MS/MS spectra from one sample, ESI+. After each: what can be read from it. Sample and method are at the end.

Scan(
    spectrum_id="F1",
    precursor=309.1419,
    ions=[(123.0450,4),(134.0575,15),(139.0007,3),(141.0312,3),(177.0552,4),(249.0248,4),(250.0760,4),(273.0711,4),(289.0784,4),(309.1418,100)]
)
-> Tentative composition C13H22N2NaO5+. Likely class: Carboxylic acids and derivatives. Another ion of the same compound would help confirm this. Retention 2.0 min.
Peak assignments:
  m/z 309.1418 C13H22N2NaO5+ precursor
  m/z 177.0552 C10H9O3+
  m/z 134.0575 C6H9NNaO+
  m/z 123.0450 C7H7O2+

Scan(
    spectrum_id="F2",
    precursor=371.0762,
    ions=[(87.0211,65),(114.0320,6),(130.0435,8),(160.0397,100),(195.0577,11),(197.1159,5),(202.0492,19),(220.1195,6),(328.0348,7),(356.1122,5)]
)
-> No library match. No confident formula. Retention 2.1 min.

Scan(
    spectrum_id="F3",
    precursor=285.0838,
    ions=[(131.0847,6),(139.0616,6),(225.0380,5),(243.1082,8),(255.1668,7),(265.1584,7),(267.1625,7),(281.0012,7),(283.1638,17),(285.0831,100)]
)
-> Ion formula C13H14N2NaO4+; adduct and structure open. Another ion of the same compound would help confirm this. Retention 2.3 min.

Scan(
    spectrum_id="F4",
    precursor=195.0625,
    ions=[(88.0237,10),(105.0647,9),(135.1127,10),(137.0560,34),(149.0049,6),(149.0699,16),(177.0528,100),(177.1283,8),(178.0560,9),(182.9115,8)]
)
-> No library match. No confident formula. Retention 2.4 min.

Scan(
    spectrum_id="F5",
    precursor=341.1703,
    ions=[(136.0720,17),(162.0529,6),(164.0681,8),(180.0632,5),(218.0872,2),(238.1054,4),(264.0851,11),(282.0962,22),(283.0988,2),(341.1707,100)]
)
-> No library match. Ranked ion formulas (unconfirmed): C16H25N2O6+, score 0.20. Mass differences fit C3H9N to 282.0962. Retention 2.4 min.

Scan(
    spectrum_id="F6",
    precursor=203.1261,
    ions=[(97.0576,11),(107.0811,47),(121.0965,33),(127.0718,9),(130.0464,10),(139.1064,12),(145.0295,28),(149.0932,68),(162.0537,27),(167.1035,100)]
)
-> Tentative composition C10H19O4+. A better scan would help confirm this. Retention 2.5 min.

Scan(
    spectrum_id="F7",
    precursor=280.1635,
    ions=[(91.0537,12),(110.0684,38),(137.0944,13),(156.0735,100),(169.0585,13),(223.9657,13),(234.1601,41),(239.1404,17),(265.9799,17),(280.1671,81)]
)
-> Tentative composition C14H22N3O3+. Retention 2.5 min.

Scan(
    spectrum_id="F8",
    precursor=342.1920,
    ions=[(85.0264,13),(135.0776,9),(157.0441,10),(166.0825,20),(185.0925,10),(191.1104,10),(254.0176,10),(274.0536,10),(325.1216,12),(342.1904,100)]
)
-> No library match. No confident formula. Retention 2.5 min.

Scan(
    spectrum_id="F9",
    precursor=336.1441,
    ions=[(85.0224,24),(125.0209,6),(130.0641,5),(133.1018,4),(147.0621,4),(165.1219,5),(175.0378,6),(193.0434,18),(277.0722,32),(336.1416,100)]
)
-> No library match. No confident formula. Mass differences fit C3H9N to 277.0722. Retention 2.7 min.

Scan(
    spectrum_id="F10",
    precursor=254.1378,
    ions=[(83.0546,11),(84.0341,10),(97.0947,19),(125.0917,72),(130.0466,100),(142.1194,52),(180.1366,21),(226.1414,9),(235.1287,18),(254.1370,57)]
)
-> Tentative composition C13H20NO4+. Another ion of the same compound would help confirm this. Much of the strong signal is not assigned to this ion. Retention 2.8 min.

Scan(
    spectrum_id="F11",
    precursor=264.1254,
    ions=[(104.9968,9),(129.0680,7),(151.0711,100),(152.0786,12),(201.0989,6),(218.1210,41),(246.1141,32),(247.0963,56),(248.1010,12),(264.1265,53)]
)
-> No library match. No confident formula. Mass differences fit NH3 to 247.0963, H2O to 246.1141, CH2O2 to 218.1210. Retention 2.8 min.

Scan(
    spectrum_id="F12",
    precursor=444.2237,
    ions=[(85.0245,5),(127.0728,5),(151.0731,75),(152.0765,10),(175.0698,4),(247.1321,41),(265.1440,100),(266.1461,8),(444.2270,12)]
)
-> Likely formula C21H30O9 ([M+NH4]+, ion C21H34NO9+). A better scan would help confirm this. Retention 2.8 min.
Peak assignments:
  m/z 265.1440 C15H21O4+
  m/z 247.1321 C15H19O3+
  m/z 151.0731 C9H11O2+

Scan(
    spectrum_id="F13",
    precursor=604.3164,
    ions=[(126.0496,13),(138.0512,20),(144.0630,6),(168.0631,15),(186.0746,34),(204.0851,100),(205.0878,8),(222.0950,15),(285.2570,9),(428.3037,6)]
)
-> Tentative composition C32H46NO10+. This spectrum alone may not be enough to confirm it. Retention 2.9 min.
Peak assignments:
  m/z 285.2570 C21H33+
  m/z 222.0950 C8H16NO6+
  m/z 204.0851 C8H14NO5+
  m/z 186.0746 C8H12NO4+
  m/z 168.0631 C8H10NO3+

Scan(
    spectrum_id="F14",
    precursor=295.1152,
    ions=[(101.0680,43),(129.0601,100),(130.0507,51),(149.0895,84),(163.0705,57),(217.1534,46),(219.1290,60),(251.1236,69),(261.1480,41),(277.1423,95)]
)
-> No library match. No confident formula. Mass differences fit CO2 to 251.1236, C5H8O4 to 163.0705. Retention 3.0 min.

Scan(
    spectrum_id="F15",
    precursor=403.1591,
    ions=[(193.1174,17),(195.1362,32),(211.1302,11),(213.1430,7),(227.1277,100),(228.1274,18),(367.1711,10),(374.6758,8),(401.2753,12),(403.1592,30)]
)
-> Ion formula C16H28NaO10+; adduct and structure open. A better scan would help confirm this. Retention 3.1 min.
Peak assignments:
  m/z 403.1592 C16H28NaO10+ precursor
  m/z 227.1277 C12H19O4+
  m/z 213.1430 C10H22NaO3+
  m/z 193.1174 C10H18NaO2+

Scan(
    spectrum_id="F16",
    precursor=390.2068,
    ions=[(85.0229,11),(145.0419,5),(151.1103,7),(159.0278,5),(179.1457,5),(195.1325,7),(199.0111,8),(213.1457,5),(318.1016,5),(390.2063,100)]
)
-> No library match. No confident formula. Retention 3.5 min.

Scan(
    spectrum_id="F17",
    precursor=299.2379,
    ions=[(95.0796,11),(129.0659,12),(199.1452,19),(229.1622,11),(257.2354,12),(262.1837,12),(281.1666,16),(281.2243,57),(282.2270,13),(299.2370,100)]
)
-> Tentative composition C21H31O+. Retention 3.5 min.

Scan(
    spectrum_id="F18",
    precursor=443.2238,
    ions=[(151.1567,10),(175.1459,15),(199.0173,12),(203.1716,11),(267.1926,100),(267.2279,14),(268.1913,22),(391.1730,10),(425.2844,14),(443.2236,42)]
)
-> Tentative composition C20H36NaO9+. Another ion of the same compound would help confirm this. Retention 3.6 min.
Peak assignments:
  m/z 443.2236 C20H36NaO9+ precursor
  m/z 267.1926 C14H28NaO3+

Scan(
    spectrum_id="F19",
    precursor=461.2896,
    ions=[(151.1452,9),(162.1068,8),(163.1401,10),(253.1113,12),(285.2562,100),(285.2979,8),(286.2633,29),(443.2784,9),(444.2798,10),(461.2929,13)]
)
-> Tentative composition C27H41O6+. Retention 3.6 min.
Peak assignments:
  m/z 461.2929 C27H41O6+ precursor
  m/z 443.2784 C27H39O5+ (H2O lost)
  m/z 285.2562 C21H33+

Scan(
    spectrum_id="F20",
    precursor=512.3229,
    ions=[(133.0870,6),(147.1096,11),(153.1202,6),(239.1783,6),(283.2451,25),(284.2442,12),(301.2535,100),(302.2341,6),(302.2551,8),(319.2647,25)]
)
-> Tentative composition C27H46NO8+. Retention 3.7 min.
Peak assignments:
  m/z 319.2647 C21H35O2+
  m/z 302.2341 C16H32NO4+
  m/z 301.2535 C21H33O+
  m/z 239.1783 C18H23+

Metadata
Organism: Homo sapiens
Instrument: maXis
Material: urine
Clinical group: healthy
Study: DrugMetabolism
Tags: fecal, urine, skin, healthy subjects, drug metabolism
